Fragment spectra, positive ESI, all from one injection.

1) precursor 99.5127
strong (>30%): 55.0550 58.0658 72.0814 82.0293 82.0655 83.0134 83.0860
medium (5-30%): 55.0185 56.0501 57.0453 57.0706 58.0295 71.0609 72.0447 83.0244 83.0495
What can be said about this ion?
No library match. Formula: undetermined. RT = 491 s

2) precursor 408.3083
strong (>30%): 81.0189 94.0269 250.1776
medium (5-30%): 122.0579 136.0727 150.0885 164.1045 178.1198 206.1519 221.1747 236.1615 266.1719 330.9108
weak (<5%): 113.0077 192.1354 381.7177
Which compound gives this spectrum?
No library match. Formula candidates: C22H43NNaO4+ 0.08. RT = 495 s

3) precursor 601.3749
strong (>30%): 107.0493 [C7H7O+] 163.1115 [C11H15O+] 267.1222 [C14H19O5+] 323.1845 [C18H27O5+]
medium (5-30%): 71.0497 [C4H7O+] 83.0496 [C5H7O+] 101.0600 [C5H9O2+] 147.0803 [C10H11O+] 149.0596 [C9H9O2+] 159.0801 [C11H11O+] 161.0802 [C7H13O4+] 219.1736 [C15H23O+] 415.1739 [C23H27O7+] 433.1831 471.2369 [C27H35O7+] 527.2967
weak (<5%): 55.0550 57.0706 63.9993 102.0580 121.0651 137.9036 147.0079 203.1434 205.1217 267.0947 544.6641 583.3674
Which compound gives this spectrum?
Tentative composition C35H53O8+. Estimated probability 0.63. RT = 483 s.
Structure candidates for C35H52O8 [M+H]+, most likely first: CC(C)(C)c1cc(CCC(=O)OCC(CO)(CO)COC(=O)CCc2cc(C(C)(C)C)c(O)c(C(C)(C)C)c2)ccc1O (in silico) 0.16 | other 0.84

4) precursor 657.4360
strong (>30%): 107.0493 [C7H7O+ hydroxybenzyl] 163.1116 [C11H15O+] 267.1222 [C14H19O5+] 323.1848 [C18H27O5+]
medium (5-30%): 57.0707 [C4H9+] 71.0498 [C4H7O+] 83.0496 [C5H7O+] 101.0601 [C5H9O2+] 147.0804 [C10H11O+] 149.0596 [C9H9O2+] 159.0799 [C11H11O+] 161.0811 [C7H13O4+] 219.1738 [C15H23O+] 415.1740 [C23H27O7+] 433.1843 [C23H29O8+] 471.2373 [C27H35O7+] 489.2468 [C27H37O8+] 527.2996 [C31H43O7+]
weak (<5%): 55.0550 71.9937 121.0650 166.8817 203.1435 205.1231 [C13H17O2+] 269.8688 291.1728 355.8941 549.0063 583.3627 639.4153
Which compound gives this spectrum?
Likely CC(C)(C)c1cc(CCC(=O)OCC(CO)(CO)COC(=O)CCc2cc(C(C)(C)C)c(O)c(C(C)(C)C)c2)cc(C(C)(C)C)c1O (C39H60O8, [M+H]+). Estimated probability 0.72. RT = 482 s.
Structure candidates for C39H60O8 [M+H]+, most likely first: CC(C)(C)c1cc(CCC(=O)OCC(CO)(CO)COC(=O)CCc2cc(C(C)(C)C)c(O)c(C(C)(C)C)c2)cc(C(C)(C)C)c1O 0.72 | other 0.28

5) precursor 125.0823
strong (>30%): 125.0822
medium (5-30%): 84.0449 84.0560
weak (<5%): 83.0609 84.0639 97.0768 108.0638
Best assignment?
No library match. Formula: undetermined. By mass alone: 84.0449 C4H6NO+, 83.0609 C4H7N2+. RT = 485 s

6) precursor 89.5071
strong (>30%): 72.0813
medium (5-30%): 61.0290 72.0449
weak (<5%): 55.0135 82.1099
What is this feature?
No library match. Formula: undetermined. RT = 495 s

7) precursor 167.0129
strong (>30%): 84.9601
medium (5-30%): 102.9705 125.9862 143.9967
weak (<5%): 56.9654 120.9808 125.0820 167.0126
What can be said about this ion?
Reads as inorganic or metal-containing ion. Estimated probability 0.80. RT = 497 s

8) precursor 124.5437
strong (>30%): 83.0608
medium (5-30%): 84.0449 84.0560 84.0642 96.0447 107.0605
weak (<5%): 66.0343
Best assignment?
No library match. Formula: undetermined. RT = 493 s

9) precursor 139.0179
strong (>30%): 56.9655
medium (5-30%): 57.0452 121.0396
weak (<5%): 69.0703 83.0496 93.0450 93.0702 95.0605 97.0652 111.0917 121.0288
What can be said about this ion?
Likely calcium adduct ion: CaC4H7N2O+. This scan alone may not settle the call. Estimated probability 0.90. RT = 486 s

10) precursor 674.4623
strong (>30%): 107.0494 [C7H7O+ hydroxybenzyl] 163.1116 [C11H15O+] 267.1223 [C14H19O5+] 323.1843 [C18H27O5+]
medium (5-30%): 69.9798 71.0497 [C4H7O+] 83.0495 [C5H7O+] 101.0599 [C5H9O2+] 147.0804 [C10H11O+] 149.0596 [C9H9O2+] 159.0803 [C11H11O+] 161.0805 [C7H13O4+] 203.1430 [C14H19O+] 219.1738 [C15H23O+] 415.1746 433.1846 [C23H29O8+] 471.2361 489.2468 [C27H37O8+] 527.3003 545.3090 [C31H45O8+]
weak (<5%): 55.0549 57.0706 69.9755 105.0693 201.0917 205.1222 [C13H17O2+] 246.1502 267.1512 305.1789 309.1340 379.2473 [C22H35O5+] 583.3608
What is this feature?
Likely CC(C)(C)c1cc(CCC(=O)OCC(CO)(CO)COC(=O)CCc2cc(C(C)(C)C)c(O)c(C(C)(C)C)c2)cc(C(C)(C)C)c1O (C39H60O8, [M+NH4]+). Class: Benzene and substituted derivatives. Estimated probability 0.76. RT = 482 s.
Structure candidates for C39H60O8 [M+NH4]+, most likely first: CC(C)(C)c1cc(CCC(=O)OCC(CO)(CO)COC(=O)CCc2cc(C(C)(C)C)c(O)c(C(C)(C)C)c2)cc(C(C)(C)C)c1O 0.76 | other 0.24

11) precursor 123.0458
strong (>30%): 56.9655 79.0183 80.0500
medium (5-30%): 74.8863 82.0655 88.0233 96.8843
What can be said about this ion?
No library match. Formula: undetermined. By mass alone: 79.0183 C5H3O+. RT = 479 s

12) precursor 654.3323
strong (>30%): 57.0706 [C4H9+] 83.0495 [C5H7O+] 147.1166 [C11H15+] 337.0228 393.0848 [C15H23O8P2+] 581.2417 [C29H43O8P2+] 637.3051 [C33H51O8P2+]
medium (5-30%): 91.0547 [C7H7+] 239.0473 [C11H12O4P+] 469.1155 525.1767
weak (<5%): 55.0548 98.9844 141.0697 [C11H9+] 151.0153 159.0805 163.0149 175.0149 191.1616 227.0467 318.3548 413.0534 491.5967
Annotation?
Tentatively CC(C)(C)c1ccc(OP2(=O)OCC3(CO2)COP(=O)(Oc2ccc(C(C)(C)C)cc2C(C)(C)C)OC3)c(C(C)(C)C)c1 (C33H50O8P2, [M+NH4]+). Estimated probability 0.51. RT = 492 s.
Structure candidates for C33H50O8P2 [M+NH4]+, most likely first: CC(C)(C)c1ccc(OP2(=O)OCC3(CO2)COP(=O)(Oc2ccc(C(C)(C)C)cc2C(C)(C)C)OC3)c(C(C)(C)C)c1 0.51 | other 0.49

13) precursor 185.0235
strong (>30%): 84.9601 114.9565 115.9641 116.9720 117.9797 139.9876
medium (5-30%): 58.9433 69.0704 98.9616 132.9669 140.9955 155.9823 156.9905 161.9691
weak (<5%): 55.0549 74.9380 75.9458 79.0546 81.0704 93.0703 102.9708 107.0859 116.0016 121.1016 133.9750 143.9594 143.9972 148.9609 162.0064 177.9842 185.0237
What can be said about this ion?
Reads as inorganic or metal-containing ion. Estimated probability 0.80. RT = 482 s

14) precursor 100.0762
strong (>30%): 100.0760 [C5H10NO+ (precursor)]
medium (5-30%): 55.0549 [C4H7+] 57.0706 [C4H9+] 72.0449 [C3H6NO+] 72.0813 [C4H10N+] 83.0131 83.0495 [C5H7O+] 83.0861
weak (<5%): 55.0186 [C3H3O+] 56.0502 [C3H6N+] 57.0455 58.0295 [C2H4NO+] 58.0657 [C3H8N+] 59.0608 69.0340 [C4H5O+] 82.0293 82.0655 [C5H8N+] 83.0242
Best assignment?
C5H10NO+; most likely C5H9NO as [M+H]+. No structure assigned. Estimated probability 0.71. RT = 485 s

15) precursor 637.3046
strong (>30%): 57.0706 [C4H9+] 83.0496 [C5H7O+] 147.1166 [C11H15+] 337.0226 [C11H15O8P2+] 581.2420 [C29H43O8P2+] 637.3030 [C33H51O8P2+ (precursor)]
medium (5-30%): 55.0550 [C4H7+] 91.0546 [C7H7+] 98.9845 [H4O4P+] 105.0702 [C8H9+] 115.0545 [C9H7+] 119.0857 [C9H11+] 141.0698 [C11H9+] 151.0154 [C4H8O4P+] 159.0803 [C11H11O+] 163.0156 [C5H8O4P+] 175.0153 [C6H8O4P+] 239.0466 [C11H12O4P+] 393.0855 [C15H23O8P2+] 469.1165 [C21H27O8P2+] 525.1806 [C25H35O8P2+]
weak (<5%): 65.0393 83.9211 117.0699 129.0697 132.0934 133.1014 147.0804 227.0471 246.8793 285.0499 295.1083 413.0555 466.1642
Which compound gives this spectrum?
Tentative composition C33H51O8P2+. Estimated probability 0.66. RT = 488 s

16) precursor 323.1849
strong (>30%): 163.1116 [C11H15O+] 323.1845 [C18H27O5+ (precursor)]
medium (5-30%): 71.0497 [C4H7O+] 83.0495 [C5H7O+] 107.0493 [C7H7O+] 147.0803 [C10H11O+] 149.0595 [C9H9O2+] 161.0806 [C7H13O4+] 267.1219 [C14H19O5+]
weak (<5%): 55.0550 57.0705 101.0603 [C5H9O2+]
What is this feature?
Tentative composition C18H27O5+. Estimated probability 0.60. RT = 483 s.
Structure candidates for C18H26O5 [M+H]+, most likely first: CC(C)(C)c1cc(CCC(=O)OCC2(CO)COC2)ccc1O (in silico) 0.14 | other 0.86

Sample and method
Mass spectrometer: Q Exactive Plus
Study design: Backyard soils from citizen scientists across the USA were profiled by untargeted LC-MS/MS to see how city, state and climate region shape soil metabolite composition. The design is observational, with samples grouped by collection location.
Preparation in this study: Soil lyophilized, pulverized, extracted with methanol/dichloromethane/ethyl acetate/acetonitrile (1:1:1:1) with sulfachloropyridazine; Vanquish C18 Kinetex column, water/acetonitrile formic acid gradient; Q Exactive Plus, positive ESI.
Run details: setting: city: Ladera Ranch; material: backyard soil; method: C18 reverse phase, positive mode, Q Exactive Plus; state: CA; extract: methanol/dichloromethane/ethyl acetate/acetonitrile 1:1:1:1
Title: Universtiy of Oklahoma USA soils 2019
Keywords: soil, citizen science
